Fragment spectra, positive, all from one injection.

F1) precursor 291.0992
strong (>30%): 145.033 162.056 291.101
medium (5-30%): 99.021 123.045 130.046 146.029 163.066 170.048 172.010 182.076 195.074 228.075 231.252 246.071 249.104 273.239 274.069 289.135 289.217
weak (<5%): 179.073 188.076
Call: Ion formula probably C11H19N2O5S+. Class: Carboxylic acids and derivatives. (p = 0.60). tR 1.1 min.
Peak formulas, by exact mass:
- 291.101 C11H19N2O5S+ precursor
- 179.073 C7H15O3S+
- 170.048 C4H12NO4S+
- 145.033 C6H9O2S+
- 123.045 C7H7O2+

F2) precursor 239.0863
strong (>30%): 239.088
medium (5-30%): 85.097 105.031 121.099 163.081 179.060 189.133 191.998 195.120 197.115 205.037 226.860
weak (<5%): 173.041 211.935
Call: Ion formula probably C6H12N6NaO3+. Another ion of the same compound would help confirm this. tR 1.1 min.

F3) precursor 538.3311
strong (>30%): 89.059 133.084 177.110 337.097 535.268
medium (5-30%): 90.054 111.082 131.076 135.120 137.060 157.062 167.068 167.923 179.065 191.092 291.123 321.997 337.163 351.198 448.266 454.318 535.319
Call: By mass alone: 90.054 C3H8NO2+, 89.059 C4H9O2+. Commonly read as 89.059 (polyethylene glycol unit), though other structures fit. Formula: undetermined. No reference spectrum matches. tR 3.5 min.

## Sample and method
Sample origin: Homo sapiens
Acquired on: maXis
Preparation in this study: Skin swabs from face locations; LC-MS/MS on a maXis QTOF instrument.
Material: facial skin swab
Time: end of washout, week 4
Treatment: no cleanser (washout, water only)
Dataset: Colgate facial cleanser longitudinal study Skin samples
